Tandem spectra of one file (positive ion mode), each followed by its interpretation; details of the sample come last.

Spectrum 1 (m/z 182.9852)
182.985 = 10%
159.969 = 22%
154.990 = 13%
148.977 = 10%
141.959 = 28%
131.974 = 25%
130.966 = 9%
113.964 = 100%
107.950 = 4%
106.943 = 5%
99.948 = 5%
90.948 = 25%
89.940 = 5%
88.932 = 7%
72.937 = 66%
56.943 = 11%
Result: Reads as inorganic or metal-containing ion. Confidence 0.80. tR 0.0 min.

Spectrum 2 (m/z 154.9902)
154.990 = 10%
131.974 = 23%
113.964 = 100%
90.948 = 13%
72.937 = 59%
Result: Reads as inorganic or metal-containing ion. Confidence 0.80. tR 0.0 min.

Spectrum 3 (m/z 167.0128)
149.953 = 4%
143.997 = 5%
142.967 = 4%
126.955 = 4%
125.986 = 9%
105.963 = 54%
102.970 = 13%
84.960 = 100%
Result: Reads as inorganic or metal-containing ion. Confidence 0.80. tR 0.1 min.

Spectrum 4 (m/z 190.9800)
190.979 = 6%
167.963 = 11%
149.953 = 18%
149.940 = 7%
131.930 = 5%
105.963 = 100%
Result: Reads as inorganic or metal-containing ion. Confidence 0.80. tR 0.1 min.

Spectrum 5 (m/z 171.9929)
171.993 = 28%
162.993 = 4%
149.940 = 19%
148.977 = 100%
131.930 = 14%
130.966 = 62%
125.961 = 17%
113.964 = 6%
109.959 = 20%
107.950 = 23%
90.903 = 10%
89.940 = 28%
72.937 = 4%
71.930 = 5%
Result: Reads as inorganic or metal-containing ion. Confidence 0.80. tR 0.1 min.

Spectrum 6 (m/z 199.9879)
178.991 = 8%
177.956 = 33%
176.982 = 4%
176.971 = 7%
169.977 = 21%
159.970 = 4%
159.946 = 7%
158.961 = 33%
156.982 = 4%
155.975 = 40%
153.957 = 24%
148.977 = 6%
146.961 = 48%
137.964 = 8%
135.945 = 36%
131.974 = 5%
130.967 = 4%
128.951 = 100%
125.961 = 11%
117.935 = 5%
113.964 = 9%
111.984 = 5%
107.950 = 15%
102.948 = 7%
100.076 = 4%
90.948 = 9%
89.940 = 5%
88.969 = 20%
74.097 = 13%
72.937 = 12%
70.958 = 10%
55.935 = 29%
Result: Reads as inorganic or metal-containing ion. Confidence 0.80. tR 0.1 min.

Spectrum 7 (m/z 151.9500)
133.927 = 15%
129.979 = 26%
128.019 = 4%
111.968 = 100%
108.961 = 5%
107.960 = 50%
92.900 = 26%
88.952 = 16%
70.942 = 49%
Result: Reads as inorganic or metal-containing ion. Confidence 0.80. tR 0.1 min.

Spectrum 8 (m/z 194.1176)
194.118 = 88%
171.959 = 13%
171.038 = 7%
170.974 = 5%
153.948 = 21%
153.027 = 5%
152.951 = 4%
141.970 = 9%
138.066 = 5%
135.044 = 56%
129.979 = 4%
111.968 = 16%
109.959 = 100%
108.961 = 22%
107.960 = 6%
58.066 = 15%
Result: Ion formula probably C11H16NO2+. Some main peaks are unassigned, so the spectrum may be mixed. tR 0.1 min.

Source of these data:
Mass spectrometer: Q Exactive
Sample: method: C18 reverse phase, positive mode, Q Exactive; run type: blank
Study: ONR Primary - plasma
Repository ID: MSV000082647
